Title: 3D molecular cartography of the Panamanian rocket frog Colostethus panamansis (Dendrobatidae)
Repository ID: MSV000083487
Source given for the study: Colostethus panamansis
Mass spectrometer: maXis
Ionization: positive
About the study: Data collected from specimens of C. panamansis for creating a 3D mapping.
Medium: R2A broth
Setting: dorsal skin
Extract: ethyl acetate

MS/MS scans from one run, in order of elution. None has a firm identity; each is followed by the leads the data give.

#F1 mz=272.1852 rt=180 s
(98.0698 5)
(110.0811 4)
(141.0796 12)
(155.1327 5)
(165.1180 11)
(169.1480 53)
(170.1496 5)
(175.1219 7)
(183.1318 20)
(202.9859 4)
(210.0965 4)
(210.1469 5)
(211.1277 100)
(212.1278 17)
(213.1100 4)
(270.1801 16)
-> Tentative composition C14H26NO4+. Some main peaks are unassigned, so the spectrum may be mixed.

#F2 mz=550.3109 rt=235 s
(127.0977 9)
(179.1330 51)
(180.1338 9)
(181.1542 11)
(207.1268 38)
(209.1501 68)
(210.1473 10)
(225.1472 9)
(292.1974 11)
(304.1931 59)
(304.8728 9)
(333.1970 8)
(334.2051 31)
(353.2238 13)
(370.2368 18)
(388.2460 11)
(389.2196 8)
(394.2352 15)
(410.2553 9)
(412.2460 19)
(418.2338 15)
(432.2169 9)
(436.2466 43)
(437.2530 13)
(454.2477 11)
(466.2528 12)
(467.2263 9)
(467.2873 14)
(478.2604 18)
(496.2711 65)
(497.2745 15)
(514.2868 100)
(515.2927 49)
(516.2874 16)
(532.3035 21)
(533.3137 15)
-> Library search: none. Formula: undetermined. Losses from the precursor: H2O to 532.3035, 2 H2O to 514.2868.

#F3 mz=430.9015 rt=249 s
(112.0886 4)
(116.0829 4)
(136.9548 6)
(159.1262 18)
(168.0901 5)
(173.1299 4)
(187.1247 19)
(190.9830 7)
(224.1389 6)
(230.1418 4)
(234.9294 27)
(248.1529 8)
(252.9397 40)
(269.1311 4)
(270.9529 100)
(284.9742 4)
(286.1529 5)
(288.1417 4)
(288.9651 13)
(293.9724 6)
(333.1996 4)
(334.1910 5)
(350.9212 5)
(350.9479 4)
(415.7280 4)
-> Reads as inorganic or metal-containing ion. A better scan would help confirm this. Confidence 0.77.

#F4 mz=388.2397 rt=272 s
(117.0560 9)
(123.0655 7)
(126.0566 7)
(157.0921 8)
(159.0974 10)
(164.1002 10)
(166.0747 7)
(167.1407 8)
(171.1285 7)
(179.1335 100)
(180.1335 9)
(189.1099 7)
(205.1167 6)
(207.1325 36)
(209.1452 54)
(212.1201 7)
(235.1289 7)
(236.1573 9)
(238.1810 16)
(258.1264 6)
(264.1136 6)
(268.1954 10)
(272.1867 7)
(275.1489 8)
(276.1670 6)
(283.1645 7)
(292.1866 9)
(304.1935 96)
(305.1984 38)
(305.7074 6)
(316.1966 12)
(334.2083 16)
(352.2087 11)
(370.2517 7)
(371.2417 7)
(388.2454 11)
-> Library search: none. Formula: undetermined. Losses from the precursor: 3 H2O to 334.2083. By mass alone: 126.0566 C6H8NO2+.

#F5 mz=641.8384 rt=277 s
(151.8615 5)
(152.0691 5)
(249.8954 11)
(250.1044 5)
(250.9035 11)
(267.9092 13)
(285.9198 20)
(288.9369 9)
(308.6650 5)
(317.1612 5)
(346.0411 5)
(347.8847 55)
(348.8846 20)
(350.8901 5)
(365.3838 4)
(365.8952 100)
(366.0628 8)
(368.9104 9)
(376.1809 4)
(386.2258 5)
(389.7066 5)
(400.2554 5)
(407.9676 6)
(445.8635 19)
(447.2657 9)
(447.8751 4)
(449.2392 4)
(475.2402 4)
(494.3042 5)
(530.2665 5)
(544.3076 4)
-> Reads as inorganic or metal-containing ion. A better scan would help confirm this. Confidence 0.78.

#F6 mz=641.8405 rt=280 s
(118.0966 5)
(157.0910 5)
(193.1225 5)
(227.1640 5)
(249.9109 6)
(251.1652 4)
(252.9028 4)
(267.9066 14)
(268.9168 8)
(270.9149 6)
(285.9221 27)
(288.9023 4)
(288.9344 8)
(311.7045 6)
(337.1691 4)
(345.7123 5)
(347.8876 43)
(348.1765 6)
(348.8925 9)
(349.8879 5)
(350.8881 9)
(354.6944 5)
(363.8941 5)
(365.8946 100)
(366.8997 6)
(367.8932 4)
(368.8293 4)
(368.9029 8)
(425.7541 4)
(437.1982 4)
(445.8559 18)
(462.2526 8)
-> Reads as inorganic or metal-containing ion. Confidence 0.80.

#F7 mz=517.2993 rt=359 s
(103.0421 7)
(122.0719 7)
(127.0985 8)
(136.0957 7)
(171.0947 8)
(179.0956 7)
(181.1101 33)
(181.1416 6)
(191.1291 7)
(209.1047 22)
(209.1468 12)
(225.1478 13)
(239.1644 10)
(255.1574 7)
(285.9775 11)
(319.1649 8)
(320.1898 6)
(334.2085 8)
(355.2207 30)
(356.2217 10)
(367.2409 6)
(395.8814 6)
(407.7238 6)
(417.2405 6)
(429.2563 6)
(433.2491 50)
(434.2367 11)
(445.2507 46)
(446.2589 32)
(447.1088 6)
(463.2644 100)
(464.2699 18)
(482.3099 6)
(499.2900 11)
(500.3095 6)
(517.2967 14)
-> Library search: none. Formula: undetermined. Losses from the precursor: H2O to 499.2900, 3 H2O to 463.2644. By mass alone: 136.0957 C5H14NO3+.

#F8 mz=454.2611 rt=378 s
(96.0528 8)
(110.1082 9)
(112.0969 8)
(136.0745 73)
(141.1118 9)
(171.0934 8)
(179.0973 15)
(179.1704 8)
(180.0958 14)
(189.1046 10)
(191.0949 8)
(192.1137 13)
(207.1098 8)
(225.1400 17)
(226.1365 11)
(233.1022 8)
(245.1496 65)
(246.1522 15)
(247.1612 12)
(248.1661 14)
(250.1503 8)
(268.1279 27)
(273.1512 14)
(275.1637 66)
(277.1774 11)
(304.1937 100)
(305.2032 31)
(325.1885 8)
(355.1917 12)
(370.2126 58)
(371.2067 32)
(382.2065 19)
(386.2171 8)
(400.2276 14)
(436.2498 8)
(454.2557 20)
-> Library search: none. Formula: undetermined. Losses from the precursor: 3 H2O to 400.2276.

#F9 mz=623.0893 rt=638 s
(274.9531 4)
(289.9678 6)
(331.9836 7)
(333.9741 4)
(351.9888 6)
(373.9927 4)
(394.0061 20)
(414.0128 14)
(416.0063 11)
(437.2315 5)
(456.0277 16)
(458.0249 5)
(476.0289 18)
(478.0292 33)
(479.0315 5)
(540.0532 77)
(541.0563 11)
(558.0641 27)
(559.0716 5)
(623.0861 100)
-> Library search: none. Candidate ion formulas, none certain: C18H29N2O18P2+ (97% of fragment height).

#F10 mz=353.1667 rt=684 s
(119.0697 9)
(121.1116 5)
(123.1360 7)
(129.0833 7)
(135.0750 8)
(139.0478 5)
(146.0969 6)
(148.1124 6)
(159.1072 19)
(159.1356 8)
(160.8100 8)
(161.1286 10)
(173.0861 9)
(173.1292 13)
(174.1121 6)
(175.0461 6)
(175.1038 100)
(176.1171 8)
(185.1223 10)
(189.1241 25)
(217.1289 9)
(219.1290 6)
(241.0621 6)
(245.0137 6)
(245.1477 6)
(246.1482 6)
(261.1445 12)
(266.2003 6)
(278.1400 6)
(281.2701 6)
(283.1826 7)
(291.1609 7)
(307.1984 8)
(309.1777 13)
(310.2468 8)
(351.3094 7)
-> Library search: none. Formula: undetermined. Losses from the precursor: CO2 to 309.1777. By mass alone: 146.0969 C10H12N+, 119.0697 C5H11O3+.

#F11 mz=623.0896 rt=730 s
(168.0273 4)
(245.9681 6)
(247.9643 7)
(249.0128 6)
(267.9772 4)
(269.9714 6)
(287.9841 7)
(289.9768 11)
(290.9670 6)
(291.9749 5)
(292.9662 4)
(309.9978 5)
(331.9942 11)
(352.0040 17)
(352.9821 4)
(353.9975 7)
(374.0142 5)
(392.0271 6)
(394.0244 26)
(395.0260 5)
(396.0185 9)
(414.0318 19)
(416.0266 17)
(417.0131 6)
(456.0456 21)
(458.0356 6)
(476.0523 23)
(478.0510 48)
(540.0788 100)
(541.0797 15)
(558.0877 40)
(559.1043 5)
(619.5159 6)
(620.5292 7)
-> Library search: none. Candidate ion formulas, none certain: C18H29N2O18P2+ (94% of fragment height).

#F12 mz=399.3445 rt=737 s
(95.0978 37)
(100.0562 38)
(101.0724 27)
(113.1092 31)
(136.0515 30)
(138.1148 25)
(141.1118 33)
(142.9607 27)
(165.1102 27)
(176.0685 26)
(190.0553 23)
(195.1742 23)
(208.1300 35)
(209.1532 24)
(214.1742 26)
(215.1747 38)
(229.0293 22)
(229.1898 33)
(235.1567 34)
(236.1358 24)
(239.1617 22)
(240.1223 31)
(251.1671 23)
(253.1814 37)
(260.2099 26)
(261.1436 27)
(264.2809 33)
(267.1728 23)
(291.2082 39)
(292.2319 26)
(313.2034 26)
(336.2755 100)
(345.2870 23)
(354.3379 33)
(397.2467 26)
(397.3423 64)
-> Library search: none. Formula: undetermined. By mass alone: 113.1092 C6H13N2+, 101.0724 C4H9N2O+.

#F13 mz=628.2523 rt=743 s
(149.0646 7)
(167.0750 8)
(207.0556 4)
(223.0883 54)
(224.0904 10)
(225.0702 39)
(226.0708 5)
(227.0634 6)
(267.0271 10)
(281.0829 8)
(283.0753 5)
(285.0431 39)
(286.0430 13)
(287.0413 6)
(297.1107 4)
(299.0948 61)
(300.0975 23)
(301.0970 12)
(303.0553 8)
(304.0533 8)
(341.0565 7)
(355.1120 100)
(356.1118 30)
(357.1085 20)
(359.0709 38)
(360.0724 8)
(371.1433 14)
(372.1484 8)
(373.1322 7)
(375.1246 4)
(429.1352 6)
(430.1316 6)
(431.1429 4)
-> Reads as siloxane background ion. A better scan would help confirm this. Confidence 0.89.

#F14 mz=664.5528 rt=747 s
(123.1256 6)
(127.1006 4)
(142.9609 4)
(211.2202 6)
(239.2628 12)
(243.0922 5)
(254.2672 5)
(285.2710 5)
(313.3101 7) <C20H41O2+>
(323.1811 4)
(381.2191 5)
(523.4670 7) <C33H63O4+ (loss of C7H11NO2)>
(523.5205 100) <C38H67+ (loss of C2H7NO6)>
(524.5289 19)
(525.5310 5)
(551.3777 6)
(622.0724 5)
(661.5168 7)
-> Tentative composition C40H74NO6+. Confidence 0.55.

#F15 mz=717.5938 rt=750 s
(97.1136 7)
(109.1107 7)
(123.1316 7)
(133.1025 6) <C10H13+>
(137.1470 6)
(149.1421 8)
(237.2455 12)
(239.2577 6)
(265.2762 14)
(308.3184 6)
(311.2813 10)
(339.3218 12) <C22H43O2+>
(575.5571 100)
(576.5622 47)
(577.5700 41) <C37H73N2O2+ (loss of C3H9O4P)>
(578.5789 21)
(714.6028 7)
-> Tentative composition C40H82N2O6P+. Confidence 0.58.

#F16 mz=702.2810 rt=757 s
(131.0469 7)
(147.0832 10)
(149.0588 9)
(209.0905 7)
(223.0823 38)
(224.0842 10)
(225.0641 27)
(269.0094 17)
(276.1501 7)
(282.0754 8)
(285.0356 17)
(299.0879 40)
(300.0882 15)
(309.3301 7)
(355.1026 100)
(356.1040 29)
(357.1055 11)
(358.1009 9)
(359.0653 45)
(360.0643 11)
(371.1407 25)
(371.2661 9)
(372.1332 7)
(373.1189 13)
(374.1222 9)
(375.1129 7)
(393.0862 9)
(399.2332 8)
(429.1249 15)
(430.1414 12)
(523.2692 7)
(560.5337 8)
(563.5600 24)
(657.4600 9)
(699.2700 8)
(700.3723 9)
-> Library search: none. Candidate ion formulas, none certain: C32H48NO14S+ (91% of fragment height).
